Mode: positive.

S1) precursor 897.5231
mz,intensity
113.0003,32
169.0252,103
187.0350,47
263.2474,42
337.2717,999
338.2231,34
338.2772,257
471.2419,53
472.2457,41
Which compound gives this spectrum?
Best ion formula, uncertain: C44H83O14P2+. Estimated probability 0.62. It comes off at 8.2 min.
Peak assignments: m/z 169.0252 C4H10O5P+ | m/z 337.2717 C21H37O3+
Chance of each structure for C22H41O7P [2M+H]+: CCCCCC=CCC=CCCCCCCCC(=O)OCC(O)COP(=O)(O)OC: 0.30 | something else: 0.70

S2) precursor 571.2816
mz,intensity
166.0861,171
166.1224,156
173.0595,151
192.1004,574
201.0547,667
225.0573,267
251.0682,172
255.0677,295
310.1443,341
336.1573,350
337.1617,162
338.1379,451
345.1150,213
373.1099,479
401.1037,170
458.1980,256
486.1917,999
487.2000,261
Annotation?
Tentatively O=C(C1C=CC(c2ccc3c(c2)OCO3)C(C=Cc2ccc3c(c2)OCO3)C1C(=O)N1CCCCC1)N1CCCCC1 or a related isomer (C34H38N2O6, [M+H]+). Likely class: Benzodioxoles. Estimated probability 0.51. It comes off at 8.2 min.
Peak assignments: m/z 166.0861 C9H12NO2+ | m/z 166.1224 C10H16NO+ | m/z 173.0595 C11H9O2+ | m/z 201.0547 C12H9O3+ | m/z 310.1443 C19H20NO3+ | m/z 336.1573 C21H22NO3+ | m/z 338.1379 C20H20NO4+ | m/z 458.1980 C31H26N2O2+• | m/z 486.1917 C29H28NO6+ | m/z 487.2000 C32H27N2O3+
Chance of each structure for C34H38N2O6 [M+H]+: O=C(C1C=CC(c2ccc3c(c2)OCO3)C(C=Cc2ccc3c(c2)OCO3)C1C(=O)N1CCCCC1)N1CCCCC1: 0.15 | O=C(C1C=CC(c2ccc3c(c2)OCO3)C(C(=O)N2CCCCC2)C1C=Cc1ccc2c(c1)OCO2)N1CCCCC1: 0.13 | Pipercyclobutanamide A(rel), O=C(C=CC1C(C=Cc2ccc3c(c2)OCO3)C(C(=O)N2CCCCC2)C1c1ccc2c(c1)OCO2)N1CCCCC1: 0.05 | O=C(C=CC1C(c2ccc3c(c2)OCO3)C=CC(C(=O)N2CCCCC2)C1c1ccc2c(c1)OCO2)N1CCCCC1: 0.05 | O=C(C1C(C=Cc2ccc3c(c2)OCO3)C(C=Cc2ccc3c(c2)OCO3)C1C(=O)N1CCCCC1)N1CCCCC1: 0.03 | something else: 0.59

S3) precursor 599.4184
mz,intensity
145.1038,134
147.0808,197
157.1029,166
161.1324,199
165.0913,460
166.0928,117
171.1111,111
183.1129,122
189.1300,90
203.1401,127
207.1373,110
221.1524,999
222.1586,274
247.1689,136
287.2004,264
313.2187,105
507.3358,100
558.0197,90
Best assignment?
Small ions: 165.0913 C10H13O2+, 161.1324 C12H17+. It comes off at 8.4 min.

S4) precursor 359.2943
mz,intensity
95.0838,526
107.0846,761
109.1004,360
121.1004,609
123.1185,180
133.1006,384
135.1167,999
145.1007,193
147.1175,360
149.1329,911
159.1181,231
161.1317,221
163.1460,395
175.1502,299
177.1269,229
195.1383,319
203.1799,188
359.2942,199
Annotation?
Tentatively Lithocholic acid, CC(CCC(=O)O)C1CCC2C3CCC4CC(O)CCC4(C)C3CCC12C or a related isomer (C24H40O3, [M+H-H2O]+). Likely class: Steroids and steroid derivatives. Estimated probability 0.54. It comes off at 8.4 min.
Peak assignments: m/z 107.0846 C8H11+ | m/z 109.1004 C8H13+ | m/z 121.1004 C9H13+ | m/z 133.1006 C10H13+ | m/z 135.1167 C10H15+ | m/z 145.1007 C11H13+ | m/z 147.1175 C11H15+ | m/z 149.1329 C11H17+ | m/z 161.1317 C12H17+ | m/z 177.1269 C12H17O+ | m/z 195.1383 C12H19O2+ | m/z 203.1799 C15H23+ | m/z 359.2942 C24H39O2+ precursor
Chance of each structure for C24H40O3 [M+H-H2O]+: Lithocholic acid, CC(CCC(=O)O)C1CCC2C3CCC4CC(O)CCC4(C)C3CCC12C: 0.47 | CC(CCC(=O)O)C1CCC2C3CCC4CCCC(O)C4(C)C3CCC12C: 0.04 | CC(CCC1CCC2C3CCC4CC(O)CCC4(C)C3CCC12C)C(=O)O: 0.03 | something else: 0.46

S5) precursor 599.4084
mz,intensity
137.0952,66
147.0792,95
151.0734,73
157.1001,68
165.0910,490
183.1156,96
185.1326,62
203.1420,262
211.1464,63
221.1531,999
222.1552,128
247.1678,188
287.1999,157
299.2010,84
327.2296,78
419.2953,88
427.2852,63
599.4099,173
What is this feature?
Best ion formula, uncertain: C40H55O4+. Likely class: Prenol lipids. Estimated probability 0.76. It comes off at 8.4 min.
Peak assignments: m/z 137.0952 C9H13O+ | m/z 147.0792 C10H11O+ | m/z 157.1001 C12H13+ | m/z 165.0910 C10H13O2+ | m/z 183.1156 C14H15+ | m/z 185.1326 C14H17+ | m/z 203.1420 C14H19O+ | m/z 221.1531 C14H21O2+ | m/z 247.1678 C16H23O2+ | m/z 287.1999 C19H27O2+ | m/z 299.2010 C20H27O2+ | m/z 327.2296 C22H31O2+ | m/z 419.2953 C29H39O2+ | m/z 427.2852 C27H39O4+ | m/z 599.4099 C40H55O4+ precursor

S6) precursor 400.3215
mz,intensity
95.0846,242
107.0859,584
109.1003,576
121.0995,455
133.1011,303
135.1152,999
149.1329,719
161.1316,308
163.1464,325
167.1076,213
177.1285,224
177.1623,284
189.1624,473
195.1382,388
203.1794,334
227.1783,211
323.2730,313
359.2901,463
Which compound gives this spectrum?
The ion is C26H42NO2+. Likely class: Steroids and steroid derivatives. This scan alone may not settle the call. Estimated probability 0.95. It comes off at 8.4 min.
Peak assignments: m/z 95.0846 C7H11+ | m/z 107.0859 C8H11+ | m/z 109.1003 C8H13+ | m/z 133.1011 C10H13+ | m/z 149.1329 C11H17+ | m/z 161.1316 C12H17+ | m/z 189.1624 C14H21+ | m/z 195.1382 C12H19O2+ | m/z 203.1794 C15H23+ | m/z 227.1783 C17H23+ | m/z 323.2730 C24H35+

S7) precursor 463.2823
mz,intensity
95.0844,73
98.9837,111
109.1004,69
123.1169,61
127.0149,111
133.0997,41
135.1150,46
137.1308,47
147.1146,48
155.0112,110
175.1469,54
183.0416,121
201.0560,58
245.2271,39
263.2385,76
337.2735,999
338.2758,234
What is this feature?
Tentatively CCCCCC=CCC=CCCCCCCCC(=O)OCC(O)COP(=O)(O)OCC or a related isomer (C23H43O7P, [M+H]+). Likely class: Glycerophospholipids. Estimated probability 0.52. It comes off at 8.5 min.
Peak assignments: m/z 95.0844 C7H11+ | m/z 98.9837 H4O4P+ | m/z 109.1004 C8H13+ | m/z 123.1169 C9H15+ | m/z 127.0149 C2H8O4P+ | m/z 175.1469 C13H19+ | m/z 183.0416 C5H12O5P+ | m/z 337.2735 C21H37O3+
Chance of each structure for C23H43O7P [M+H]+: CCCCCC=CCC=CCCCCCCCC(=O)OCC(O)COP(=O)(O)OCC: 0.26 | CCCCCC=CCC=CCCCCCCCC(=O)OC(CO)COP(=O)(O)OCC (in silico): 0.05 | something else: 0.69

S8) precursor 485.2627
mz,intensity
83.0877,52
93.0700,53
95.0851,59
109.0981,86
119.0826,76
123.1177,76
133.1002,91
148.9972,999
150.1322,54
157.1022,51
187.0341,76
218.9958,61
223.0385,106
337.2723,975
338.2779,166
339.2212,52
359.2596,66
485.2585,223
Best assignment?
Tentatively CCCCCC=CCC=CCCCCCCCC(=O)OCC(O)COP(=O)(O)OCC or a related isomer (C23H43O7P, [M+Na]+). Likely class: Glycerophospholipids. Estimated probability 0.51. It comes off at 8.5 min.
Peak assignments: m/z 93.0700 C7H9+ | m/z 95.0851 C7H11+ | m/z 133.1002 C10H13+ | m/z 148.9972 C2H7NaO4P+ | m/z 485.2585 C23H43NaO7P+ precursor
Chance of each structure for C23H43O7P [M+Na]+: CCCCCC=CCC=CCCCCCCCC(=O)OCC(O)COP(=O)(O)OCC: 0.28 | CCCCCC=CCC=CCCCCCCCC(=O)OCC(O)COP(=O)(OC)OC (in silico): 0.07 | CCCCCC=CCC=CCCCCCCCC(=O)OC(CO)COP(=O)(OC)OC (in silico): 0.03 | something else: 0.62

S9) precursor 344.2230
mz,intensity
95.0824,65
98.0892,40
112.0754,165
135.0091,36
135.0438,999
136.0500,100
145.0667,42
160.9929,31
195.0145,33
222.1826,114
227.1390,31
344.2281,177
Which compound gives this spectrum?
Small ions: 112.0754 C6H10NO+. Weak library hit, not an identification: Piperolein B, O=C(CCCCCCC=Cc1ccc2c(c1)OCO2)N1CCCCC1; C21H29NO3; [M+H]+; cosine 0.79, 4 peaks. It comes off at 8.6 min.

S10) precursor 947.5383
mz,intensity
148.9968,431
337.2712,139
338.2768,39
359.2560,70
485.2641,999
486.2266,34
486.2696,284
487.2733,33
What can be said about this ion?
Best ion formula, uncertain: C46H86NaO14P2+. Estimated probability 0.85. It comes off at 8.6 min.
Peak assignments: m/z 148.9968 C2H7NaO4P+ | m/z 337.2712 C19H38NaO3+

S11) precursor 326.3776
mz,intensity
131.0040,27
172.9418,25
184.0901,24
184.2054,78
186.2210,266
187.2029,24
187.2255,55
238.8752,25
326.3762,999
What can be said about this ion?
Tentatively Didecyl-dimethylammonium, CCCCCCCCCC[N+](C)(C)CCCCCCCCCC or a related isomer (C22H48N, [M]+). Likely class: Organonitrogen compounds. Estimated probability 0.62. It comes off at 8.6 min.
Peak assignments: m/z 184.2054 C12H26N+ | m/z 186.2210 C12H28N+ | m/z 326.3762 C22H48N+ precursor
Chance of each structure for C22H48N [M]+: Didecyl-dimethylammonium, CCCCCCCCCC[N+](C)(C)CCCCCCCCCC: 0.62 | decyl-dimethyl-(8-methylnonyl)azanium, CCCCCCCCCC[N+](C)(C)CCCCCCCC(C)C: 0.05 | something else: 0.33

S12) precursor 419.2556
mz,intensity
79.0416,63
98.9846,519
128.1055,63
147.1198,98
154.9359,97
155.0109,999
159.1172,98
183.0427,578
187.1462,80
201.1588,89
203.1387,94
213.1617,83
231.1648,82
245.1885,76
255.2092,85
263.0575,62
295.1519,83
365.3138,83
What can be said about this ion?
Best ion formula, uncertain: C21H40O6P+. Another ion of the same compound would help confirm this. Estimated probability 0.82. It comes off at 8.7 min.
Peak assignments: m/z 98.9846 H4O4P+ | m/z 155.0109 C3H8O5P+ | m/z 159.1172 C12H15+ | m/z 255.2092 C19H27+

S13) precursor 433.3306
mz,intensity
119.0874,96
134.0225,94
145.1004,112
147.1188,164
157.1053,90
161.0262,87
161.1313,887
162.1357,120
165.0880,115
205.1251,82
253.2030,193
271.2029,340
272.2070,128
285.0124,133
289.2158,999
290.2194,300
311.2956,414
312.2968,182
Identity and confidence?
Best ion formula, uncertain: C27H45O4+. This spectrum alone may not be enough to confirm it. It comes off at 8.7 min.

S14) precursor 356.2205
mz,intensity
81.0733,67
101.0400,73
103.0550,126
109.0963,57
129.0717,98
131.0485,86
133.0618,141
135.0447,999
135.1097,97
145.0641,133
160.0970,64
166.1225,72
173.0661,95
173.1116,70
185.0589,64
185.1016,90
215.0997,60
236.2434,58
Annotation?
The ion is C22H30NO3+. This scan alone may not settle the call. Estimated probability 0.96. It comes off at 8.7 min.
Peak assignments: m/z 103.0550 C8H7+ | m/z 131.0485 C9H7O+ | m/z 135.0447 C8H7O2+ | m/z 145.0641 C10H9O+ | m/z 160.0970 C7H14NO3+ | m/z 166.1225 C10H16NO+ | m/z 185.0589 C12H9O2+

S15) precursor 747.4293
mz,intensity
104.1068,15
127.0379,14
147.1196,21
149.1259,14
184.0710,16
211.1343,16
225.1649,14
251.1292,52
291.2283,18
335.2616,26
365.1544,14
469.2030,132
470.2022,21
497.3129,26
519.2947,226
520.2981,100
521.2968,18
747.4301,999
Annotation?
Small ions: 104.1068 C5H14NO+. It comes off at 8.7 min.

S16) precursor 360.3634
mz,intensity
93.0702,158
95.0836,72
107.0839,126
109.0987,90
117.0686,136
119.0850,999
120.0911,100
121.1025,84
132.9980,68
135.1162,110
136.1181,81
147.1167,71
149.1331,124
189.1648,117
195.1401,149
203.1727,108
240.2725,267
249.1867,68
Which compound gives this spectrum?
Best ion formula, uncertain: C25H46N+. Estimated probability 0.79. It comes off at 8.8 min.
Peak assignments: m/z 93.0702 C7H9+ | m/z 119.0850 C9H11+ | m/z 135.1162 C10H15+ | m/z 147.1167 C11H15+ | m/z 149.1331 C11H17+

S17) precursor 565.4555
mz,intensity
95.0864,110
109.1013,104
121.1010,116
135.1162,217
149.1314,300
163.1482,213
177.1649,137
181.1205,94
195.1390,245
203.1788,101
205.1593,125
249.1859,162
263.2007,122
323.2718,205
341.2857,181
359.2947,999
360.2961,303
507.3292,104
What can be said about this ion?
Small ions: 163.1482 C12H19+, 149.1314 C11H17+, 135.1162 C10H15+, 121.1010 C9H13+, 109.1013 C8H13+. It comes off at 8.9 min.

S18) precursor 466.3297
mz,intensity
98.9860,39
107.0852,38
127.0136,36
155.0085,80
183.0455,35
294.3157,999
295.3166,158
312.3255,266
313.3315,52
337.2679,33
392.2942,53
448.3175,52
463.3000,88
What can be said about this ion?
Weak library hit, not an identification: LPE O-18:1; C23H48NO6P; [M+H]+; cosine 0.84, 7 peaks. It comes off at 8.9 min.

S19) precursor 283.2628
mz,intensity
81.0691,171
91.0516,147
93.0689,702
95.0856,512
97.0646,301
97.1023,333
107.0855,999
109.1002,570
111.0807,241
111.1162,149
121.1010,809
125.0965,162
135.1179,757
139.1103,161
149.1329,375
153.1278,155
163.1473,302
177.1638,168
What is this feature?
C18H35O2+; most likely C18H34O2 as [M+H]+. No structure assigned. Likely class: Fatty Acyls. Estimated probability 0.87. It comes off at 8.9 min.
Peak assignments: m/z 81.0691 C6H9+ | m/z 93.0689 C7H9+ | m/z 95.0856 C7H11+ | m/z 97.0646 C6H9O+ | m/z 107.0855 C8H11+ | m/z 109.1002 C8H13+ | m/z 111.0807 C7H11O+ | m/z 111.1162 C8H15+ | m/z 121.1010 C9H13+ | m/z 125.0965 C8H13O+ | m/z 149.1329 C11H17+ | m/z 153.1278 C10H17O+

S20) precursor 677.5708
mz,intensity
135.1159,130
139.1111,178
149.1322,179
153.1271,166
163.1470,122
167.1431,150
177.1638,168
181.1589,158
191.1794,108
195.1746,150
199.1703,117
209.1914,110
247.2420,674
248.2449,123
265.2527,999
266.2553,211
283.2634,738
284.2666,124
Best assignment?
Ranked ion formulas (unconfirmed): C42H77O6+ 0.82. The first would be C42H76O6 as [M+H]+. If C42H77O6+: peaks explained: 283.2634 C18H35O2+, 265.2527 C18H33O+, 247.2420 C18H31+, 195.1746 C13H23O+, 191.1794 C14H23+, 181.1589 C12H21O+, 177.1638 C13H21+, 167.1431 C11H19O+, 163.1470 C12H19+, 153.1271 C10H17O+, 149.1322 C11H17+, 139.1111 C9H15O+, 135.1159 C10H15+. It comes off at 8.9 min.

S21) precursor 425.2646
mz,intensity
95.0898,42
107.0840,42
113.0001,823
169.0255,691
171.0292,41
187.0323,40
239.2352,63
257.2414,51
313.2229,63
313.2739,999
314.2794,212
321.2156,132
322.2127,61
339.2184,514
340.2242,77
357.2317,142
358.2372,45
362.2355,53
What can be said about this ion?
Tentatively CCCCCCCCCCCCCCCC(=O)OCC(O)COP(=O)(O)OC or a related isomer (C20H41O7P, [M+H]+). Estimated probability 0.55. It comes off at 9.0 min.
Peak assignments: m/z 113.0001 CH6O4P+ | m/z 169.0255 C4H10O5P+ | m/z 313.2739 C19H37O3+
Chance of each structure for C20H41O7P [M+H]+: CCCCCCCCCCCCCCCC(=O)OCC(O)COP(=O)(O)OC: 0.55 | something else: 0.45

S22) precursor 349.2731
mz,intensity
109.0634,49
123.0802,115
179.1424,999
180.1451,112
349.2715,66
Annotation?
Small ions: 123.0802 C8H11O+. Ranked ion formulas (unconfirmed): C22H37O3+ 0.48. It comes off at 9.1 min.

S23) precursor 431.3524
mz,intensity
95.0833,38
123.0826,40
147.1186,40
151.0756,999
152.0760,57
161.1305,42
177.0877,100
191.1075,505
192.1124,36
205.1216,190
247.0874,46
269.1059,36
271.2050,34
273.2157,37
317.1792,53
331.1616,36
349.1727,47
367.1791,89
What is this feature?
Best ion formula, uncertain: C28H47O3+. This scan alone may not settle the call. Estimated probability 0.77. It comes off at 9.1 min.
Peak assignments: m/z 151.0756 C9H11O2+ | m/z 205.1216 C13H17O2+

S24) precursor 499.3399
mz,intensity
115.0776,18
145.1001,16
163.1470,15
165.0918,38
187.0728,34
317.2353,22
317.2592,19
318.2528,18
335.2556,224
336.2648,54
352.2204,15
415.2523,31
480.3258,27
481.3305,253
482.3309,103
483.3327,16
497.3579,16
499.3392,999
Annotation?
C29H48NaO5+; most likely C29H48O5 as [M+Na]+. No structure assigned. It comes off at 9.1 min.

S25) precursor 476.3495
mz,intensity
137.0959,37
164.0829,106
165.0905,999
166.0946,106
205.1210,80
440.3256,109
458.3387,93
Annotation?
Ranked ion formulas (unconfirmed): C27H46N3O4+ 0.22; C30H47NNaO2+ 0.10. It comes off at 9.2 min.

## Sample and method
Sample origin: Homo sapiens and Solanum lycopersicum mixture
MS platform: maXis
Study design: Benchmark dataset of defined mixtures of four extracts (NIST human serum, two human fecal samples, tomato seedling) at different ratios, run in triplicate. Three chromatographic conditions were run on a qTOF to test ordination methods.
Run details: material: mixture of human serum (NIST SRM 1950), human fecal extracts and tomato seedling extract; extract: 70/30 methanol/water, SPE Oasis HLB; serum percent: 0
Title: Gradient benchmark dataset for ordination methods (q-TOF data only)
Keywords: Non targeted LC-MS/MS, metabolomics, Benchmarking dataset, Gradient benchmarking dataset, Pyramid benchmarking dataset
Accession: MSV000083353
